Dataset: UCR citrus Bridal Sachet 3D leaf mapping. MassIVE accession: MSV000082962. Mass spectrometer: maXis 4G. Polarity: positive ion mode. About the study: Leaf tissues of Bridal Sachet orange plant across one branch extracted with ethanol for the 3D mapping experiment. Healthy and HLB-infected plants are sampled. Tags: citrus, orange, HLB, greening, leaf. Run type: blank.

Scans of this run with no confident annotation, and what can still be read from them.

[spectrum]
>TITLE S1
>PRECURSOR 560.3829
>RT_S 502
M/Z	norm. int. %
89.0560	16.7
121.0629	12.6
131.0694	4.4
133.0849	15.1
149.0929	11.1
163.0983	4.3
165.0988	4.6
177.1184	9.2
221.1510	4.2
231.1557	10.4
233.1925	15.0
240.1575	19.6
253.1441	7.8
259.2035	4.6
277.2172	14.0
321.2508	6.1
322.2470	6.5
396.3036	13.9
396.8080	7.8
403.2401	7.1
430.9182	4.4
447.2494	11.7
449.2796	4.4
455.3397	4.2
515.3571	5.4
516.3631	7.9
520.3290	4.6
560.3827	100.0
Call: Best ion formula, uncertain: C29H54NO9+. This scan alone may not settle the call.
Assigned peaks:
131.0694: C6H11O3+
221.1510: C14H21O2+
240.1575: C13H22NO3+
253.1441: C14H21O4+
259.2035: C18H27O+
277.2172: C18H29O2+
515.3571: C28H51O8+ (CH3NO lost)
560.3827: precursor

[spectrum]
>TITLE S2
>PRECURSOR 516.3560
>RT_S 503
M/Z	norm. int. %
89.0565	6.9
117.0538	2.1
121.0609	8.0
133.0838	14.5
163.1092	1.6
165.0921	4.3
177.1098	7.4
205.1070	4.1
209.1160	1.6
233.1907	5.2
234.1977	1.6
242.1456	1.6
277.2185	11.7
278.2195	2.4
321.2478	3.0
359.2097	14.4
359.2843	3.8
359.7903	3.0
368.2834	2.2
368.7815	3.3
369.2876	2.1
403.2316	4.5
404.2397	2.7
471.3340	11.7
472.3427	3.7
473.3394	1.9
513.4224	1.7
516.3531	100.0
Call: Best ion formula, uncertain: C28H51O8+. The selected precursor is its M+1 isotope peak.

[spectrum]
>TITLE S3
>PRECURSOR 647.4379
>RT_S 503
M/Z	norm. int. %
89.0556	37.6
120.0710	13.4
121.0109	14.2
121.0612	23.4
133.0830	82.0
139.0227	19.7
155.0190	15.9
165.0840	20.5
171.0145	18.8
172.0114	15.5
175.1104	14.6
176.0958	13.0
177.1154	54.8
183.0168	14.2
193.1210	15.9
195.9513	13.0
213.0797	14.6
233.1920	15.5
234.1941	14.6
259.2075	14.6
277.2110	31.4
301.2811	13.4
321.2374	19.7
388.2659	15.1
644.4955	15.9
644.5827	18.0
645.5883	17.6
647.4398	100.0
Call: Best ion formula, uncertain: C34H63O11+. This scan alone may not settle the call. Some main peaks are unassigned, so the spectrum may be mixed.

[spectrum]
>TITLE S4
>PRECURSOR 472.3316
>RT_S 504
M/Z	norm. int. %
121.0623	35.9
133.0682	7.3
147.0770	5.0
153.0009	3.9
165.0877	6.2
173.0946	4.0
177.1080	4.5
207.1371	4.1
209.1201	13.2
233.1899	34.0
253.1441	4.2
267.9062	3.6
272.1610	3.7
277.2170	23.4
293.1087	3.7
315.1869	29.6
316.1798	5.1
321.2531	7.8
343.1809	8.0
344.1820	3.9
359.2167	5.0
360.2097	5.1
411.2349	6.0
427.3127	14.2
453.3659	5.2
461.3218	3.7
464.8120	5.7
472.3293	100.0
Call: Best ion formula, uncertain: C26H47O7+. The selected precursor is its M+1 isotope peak.

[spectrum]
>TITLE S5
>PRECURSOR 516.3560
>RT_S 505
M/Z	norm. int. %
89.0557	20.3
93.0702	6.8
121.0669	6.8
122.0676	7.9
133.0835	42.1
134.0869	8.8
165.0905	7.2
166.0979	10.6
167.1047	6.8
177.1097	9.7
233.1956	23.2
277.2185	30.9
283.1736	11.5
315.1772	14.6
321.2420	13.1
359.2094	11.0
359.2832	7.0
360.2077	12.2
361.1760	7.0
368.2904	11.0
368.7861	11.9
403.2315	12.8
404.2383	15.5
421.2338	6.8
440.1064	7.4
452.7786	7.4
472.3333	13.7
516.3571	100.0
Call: Best ion formula, uncertain: C28H51O8+. The selected precursor is its M+1 isotope peak.

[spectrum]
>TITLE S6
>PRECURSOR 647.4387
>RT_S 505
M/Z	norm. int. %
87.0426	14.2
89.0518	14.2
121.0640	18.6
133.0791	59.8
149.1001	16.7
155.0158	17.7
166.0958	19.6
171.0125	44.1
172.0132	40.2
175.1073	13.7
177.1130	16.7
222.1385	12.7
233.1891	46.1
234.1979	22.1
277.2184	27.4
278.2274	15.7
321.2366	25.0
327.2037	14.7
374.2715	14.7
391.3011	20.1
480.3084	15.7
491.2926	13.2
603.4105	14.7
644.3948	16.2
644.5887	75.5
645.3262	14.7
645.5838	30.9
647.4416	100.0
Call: Low-mass fragments fit 87.0426 C4H7O2+.

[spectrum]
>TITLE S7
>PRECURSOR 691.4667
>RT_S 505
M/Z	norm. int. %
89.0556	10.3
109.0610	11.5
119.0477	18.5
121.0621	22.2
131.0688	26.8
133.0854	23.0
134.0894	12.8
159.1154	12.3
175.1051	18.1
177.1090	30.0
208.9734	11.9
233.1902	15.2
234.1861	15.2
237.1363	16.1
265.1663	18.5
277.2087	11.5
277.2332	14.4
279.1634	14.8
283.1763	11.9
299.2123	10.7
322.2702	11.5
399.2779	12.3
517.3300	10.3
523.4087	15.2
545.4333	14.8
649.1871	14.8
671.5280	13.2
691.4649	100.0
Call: Best ion formula, uncertain: C36H67O12+. This scan alone may not settle the call.

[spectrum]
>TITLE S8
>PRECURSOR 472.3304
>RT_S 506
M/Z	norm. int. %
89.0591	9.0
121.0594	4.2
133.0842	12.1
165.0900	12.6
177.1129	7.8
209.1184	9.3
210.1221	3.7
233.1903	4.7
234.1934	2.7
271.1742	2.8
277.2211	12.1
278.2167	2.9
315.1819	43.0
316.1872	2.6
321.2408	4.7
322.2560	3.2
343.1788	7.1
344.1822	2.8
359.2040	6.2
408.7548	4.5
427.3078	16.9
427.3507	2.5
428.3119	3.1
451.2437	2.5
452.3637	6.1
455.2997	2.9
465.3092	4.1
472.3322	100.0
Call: Best ion formula, uncertain: C26H47O7+. The selected precursor is its M+1 isotope peak.

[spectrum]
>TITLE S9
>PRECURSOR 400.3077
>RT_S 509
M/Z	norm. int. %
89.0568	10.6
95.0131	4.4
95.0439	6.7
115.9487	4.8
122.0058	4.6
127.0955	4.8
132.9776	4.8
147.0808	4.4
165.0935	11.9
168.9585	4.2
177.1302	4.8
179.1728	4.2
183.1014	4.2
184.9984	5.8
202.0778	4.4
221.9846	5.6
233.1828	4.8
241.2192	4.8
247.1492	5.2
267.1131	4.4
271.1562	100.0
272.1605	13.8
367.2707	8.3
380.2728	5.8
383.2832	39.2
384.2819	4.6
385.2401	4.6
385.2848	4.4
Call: Ion formula C22H42NO5+; adduct and structure open. This scan alone may not settle the call.

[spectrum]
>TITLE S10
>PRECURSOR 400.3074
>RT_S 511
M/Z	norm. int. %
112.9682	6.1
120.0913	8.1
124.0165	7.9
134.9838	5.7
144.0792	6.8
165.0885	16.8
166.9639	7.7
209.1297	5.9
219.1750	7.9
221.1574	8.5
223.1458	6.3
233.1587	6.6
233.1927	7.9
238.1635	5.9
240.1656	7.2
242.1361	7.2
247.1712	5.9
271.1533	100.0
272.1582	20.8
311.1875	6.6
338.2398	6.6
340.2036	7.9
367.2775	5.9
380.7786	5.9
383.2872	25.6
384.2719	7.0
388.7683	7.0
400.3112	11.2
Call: [M+NH4]+ of C22H38O5; best candidate, uncertain: Triton X-45(n=4), CC(C)(C)CC(C)(C)c1ccc(OCCOCCOCCOCCO)cc1. This scan alone may not settle the call.
Ranked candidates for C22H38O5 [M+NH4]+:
Triton X-45(n=4), CC(C)(C)CC(C)(C)c1ccc(OCCOCCOCCOCCO)cc1: 0.55
CCCCCC(C)(C)c1ccc(OCCOCCOCCOCCO)cc1: 0.03
something else: 0.42
Assigned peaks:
209.1297: C16H17+
219.1750: C15H23O+
238.1635: C10H24NO5+
242.1361: C12H20NO4+
271.1533: C14H23O5+
384.2719: C21H38NO5+ (CH4 lost)

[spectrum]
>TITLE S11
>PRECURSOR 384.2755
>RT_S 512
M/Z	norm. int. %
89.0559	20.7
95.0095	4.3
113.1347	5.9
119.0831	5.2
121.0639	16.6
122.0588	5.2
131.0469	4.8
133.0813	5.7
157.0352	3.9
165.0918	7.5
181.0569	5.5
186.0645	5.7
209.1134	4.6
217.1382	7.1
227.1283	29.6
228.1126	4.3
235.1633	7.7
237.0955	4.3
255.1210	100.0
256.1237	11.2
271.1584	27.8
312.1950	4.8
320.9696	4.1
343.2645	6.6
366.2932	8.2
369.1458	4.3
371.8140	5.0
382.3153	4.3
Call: Best ion formula, uncertain: C21H38NO5+.
Assigned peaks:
122.0588: C7H8NO+
165.0918: C10H13O2+
227.1283: C12H19O4+
255.1210: C13H19O5+

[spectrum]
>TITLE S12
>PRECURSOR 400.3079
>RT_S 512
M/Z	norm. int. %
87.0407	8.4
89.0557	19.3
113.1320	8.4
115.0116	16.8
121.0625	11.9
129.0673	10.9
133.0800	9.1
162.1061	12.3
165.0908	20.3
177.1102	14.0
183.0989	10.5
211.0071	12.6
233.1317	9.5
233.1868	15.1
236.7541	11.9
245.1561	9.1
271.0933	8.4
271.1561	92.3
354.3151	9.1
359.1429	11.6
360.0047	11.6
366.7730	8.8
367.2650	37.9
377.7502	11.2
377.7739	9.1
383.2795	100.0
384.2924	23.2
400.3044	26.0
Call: Ion formula C22H42NO5+; adduct and structure open. This scan alone may not settle the call.

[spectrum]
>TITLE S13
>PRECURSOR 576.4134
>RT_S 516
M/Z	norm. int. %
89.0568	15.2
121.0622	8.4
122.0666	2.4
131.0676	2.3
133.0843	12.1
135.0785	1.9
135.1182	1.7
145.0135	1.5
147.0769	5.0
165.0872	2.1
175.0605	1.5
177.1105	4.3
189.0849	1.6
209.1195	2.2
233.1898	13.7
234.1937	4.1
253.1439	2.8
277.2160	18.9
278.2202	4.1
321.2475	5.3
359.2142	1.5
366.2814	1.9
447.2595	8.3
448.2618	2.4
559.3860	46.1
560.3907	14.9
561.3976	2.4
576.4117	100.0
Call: [M+NH4]+ of C30H54O9, probably Anapoe-X-114, CC(C)(C)CC(C)(C)c1ccc(OCCOCCOCCOCCOCCOCCOCCOCCO)cc1. Likely class: Benzene and substituted derivatives.
Ranked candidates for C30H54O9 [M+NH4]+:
Anapoe-X-114, CC(C)(C)CC(C)(C)c1ccc(OCCOCCOCCOCCOCCOCCOCCOCCO)cc1: 0.73
CCCCCCCCc1ccc(OCCOCCOCCOCCOCCOCCOCCOCCO)cc1: 0.04
something else: 0.23
Assigned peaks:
135.0785: C9H11O+
253.1439: C14H21O4+
277.2160: C18H29O2+
366.2814: C18H40NO6+
447.2595: C22H39O9+
559.3860: C30H55O9+ (NH3 lost)

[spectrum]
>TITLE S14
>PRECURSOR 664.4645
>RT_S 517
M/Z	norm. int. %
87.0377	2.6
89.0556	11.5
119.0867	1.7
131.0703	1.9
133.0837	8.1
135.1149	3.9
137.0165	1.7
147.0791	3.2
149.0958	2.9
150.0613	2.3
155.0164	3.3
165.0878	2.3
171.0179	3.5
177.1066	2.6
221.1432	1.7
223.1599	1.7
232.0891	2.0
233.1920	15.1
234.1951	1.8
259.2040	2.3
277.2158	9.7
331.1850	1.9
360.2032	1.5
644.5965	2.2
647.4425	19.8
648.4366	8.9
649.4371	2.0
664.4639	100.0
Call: Ion formula C34H66NO11+; adduct and structure open. This scan alone may not settle the call.

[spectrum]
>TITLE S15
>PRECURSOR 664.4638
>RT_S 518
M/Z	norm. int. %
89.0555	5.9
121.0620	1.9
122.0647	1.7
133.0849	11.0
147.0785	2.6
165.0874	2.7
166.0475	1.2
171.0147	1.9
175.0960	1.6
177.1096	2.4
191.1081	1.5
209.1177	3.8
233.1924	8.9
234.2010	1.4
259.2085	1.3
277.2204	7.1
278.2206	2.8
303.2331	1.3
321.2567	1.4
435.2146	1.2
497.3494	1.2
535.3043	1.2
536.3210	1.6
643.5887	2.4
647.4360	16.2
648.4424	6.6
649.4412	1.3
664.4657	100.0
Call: [M+NH4]+ of C34H62O11; best candidate, uncertain: Oxtoxynol-10, CC(C)(C)CC(C)(C)c1ccc(OCCOCCOCCOCCOCCOCCOCCOCCOCCOCCO)cc1.
Ranked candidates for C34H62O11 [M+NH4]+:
Oxtoxynol-10, CC(C)(C)CC(C)(C)c1ccc(OCCOCCOCCOCCOCCOCCOCCOCCOCCOCCO)cc1: 0.56
CCCCCCCCc1ccc(OCCOCCOCCOCCOCCOCCOCCOCCOCCOCCO)cc1: 0.10
CCCCCC(C)(C)c1ccc(OCCOCCOCCOCCOCCOCCOCCOCCOCCOCCO)cc1: 0.04
something else: 0.30
Assigned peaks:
147.0785: C10H11O+
175.0960: C8H15O4+
209.1177: C12H17O3+
303.2331: C20H31O2+
321.2567: C24H33+
535.3043: C26H47O11+
647.4360: C34H63O11+ (NH3 lost)
664.4657: precursor

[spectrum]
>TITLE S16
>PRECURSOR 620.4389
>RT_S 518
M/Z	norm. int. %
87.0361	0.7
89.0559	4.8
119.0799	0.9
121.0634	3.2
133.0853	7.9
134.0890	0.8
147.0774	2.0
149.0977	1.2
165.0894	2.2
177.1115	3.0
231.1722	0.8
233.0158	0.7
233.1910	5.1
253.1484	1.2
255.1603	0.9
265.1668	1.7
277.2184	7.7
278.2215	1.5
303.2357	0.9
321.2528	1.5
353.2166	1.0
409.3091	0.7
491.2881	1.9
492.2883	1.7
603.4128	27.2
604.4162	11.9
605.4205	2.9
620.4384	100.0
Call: [M+NH4]+ of C32H58O10; best candidate, uncertain: Igepal CA, CC(C)(C)CC(C)(C)c1ccc(OCCOCCOCCOCCOCCOCCOCCOCCOCCO)cc1. Likely class: Benzene and substituted derivatives.
Ranked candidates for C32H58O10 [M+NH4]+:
Igepal CA, CC(C)(C)CC(C)(C)c1ccc(OCCOCCOCCOCCOCCOCCOCCOCCOCCO)cc1: 0.57
CCCCCCCCc1ccc(OCCOCCOCCOCCOCCOCCOCCOCCOCCO)cc1: 0.13
something else: 0.30
Assigned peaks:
165.0894: C10H13O2+
491.2881: C24H43O10+
603.4128: C32H59O10+ (NH3 lost)
620.4384: precursor

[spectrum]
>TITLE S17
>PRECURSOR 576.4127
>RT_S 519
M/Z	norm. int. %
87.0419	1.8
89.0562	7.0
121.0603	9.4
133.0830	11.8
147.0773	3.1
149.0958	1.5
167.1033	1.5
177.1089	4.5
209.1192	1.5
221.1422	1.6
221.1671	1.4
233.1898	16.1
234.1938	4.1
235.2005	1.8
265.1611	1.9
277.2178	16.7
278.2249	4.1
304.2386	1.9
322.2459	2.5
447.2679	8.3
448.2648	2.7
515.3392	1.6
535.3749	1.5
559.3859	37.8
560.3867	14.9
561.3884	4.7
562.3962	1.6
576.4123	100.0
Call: [M+NH4]+ of C30H54O9, probably Anapoe-X-114, CC(C)(C)CC(C)(C)c1ccc(OCCOCCOCCOCCOCCOCCOCCOCCO)cc1. Likely class: Benzene and substituted derivatives.
Ranked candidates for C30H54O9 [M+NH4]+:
Anapoe-X-114, CC(C)(C)CC(C)(C)c1ccc(OCCOCCOCCOCCOCCOCCOCCOCCO)cc1: 0.72
CCCCCCCCc1ccc(OCCOCCOCCOCCOCCOCCOCCOCCO)cc1: 0.04
something else: 0.24
Assigned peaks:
149.0958: C10H13O+
265.1611: C12H25O6+
277.2178: C18H29O2+
559.3859: C30H55O9+ (NH3 lost)
562.3962: C29H56NO9+ (CH2 lost)
576.4123: precursor

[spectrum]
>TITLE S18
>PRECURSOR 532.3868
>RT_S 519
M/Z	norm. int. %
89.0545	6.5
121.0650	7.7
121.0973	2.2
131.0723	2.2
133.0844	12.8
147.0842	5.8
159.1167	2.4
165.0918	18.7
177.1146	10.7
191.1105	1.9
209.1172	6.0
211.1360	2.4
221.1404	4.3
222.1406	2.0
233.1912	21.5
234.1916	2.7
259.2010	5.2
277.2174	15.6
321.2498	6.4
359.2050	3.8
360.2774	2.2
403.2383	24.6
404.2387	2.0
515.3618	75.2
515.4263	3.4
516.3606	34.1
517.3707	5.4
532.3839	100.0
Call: Ion formula C28H54NO8+; adduct and structure open.
Assigned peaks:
165.0918: C10H13O2+
209.1172: C12H17O3+
277.2174: C18H29O2+
359.2050: C18H31O7+
532.3839: precursor

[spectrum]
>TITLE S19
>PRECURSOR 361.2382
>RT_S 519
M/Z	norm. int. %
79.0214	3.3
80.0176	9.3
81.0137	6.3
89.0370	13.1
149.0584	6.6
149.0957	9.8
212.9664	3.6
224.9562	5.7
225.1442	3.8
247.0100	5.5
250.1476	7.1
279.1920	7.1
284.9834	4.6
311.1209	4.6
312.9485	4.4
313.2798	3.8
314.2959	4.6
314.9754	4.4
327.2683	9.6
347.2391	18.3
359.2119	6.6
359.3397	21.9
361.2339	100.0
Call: Best ion formula, uncertain: C20H34NaO4+. This scan alone may not settle the call.
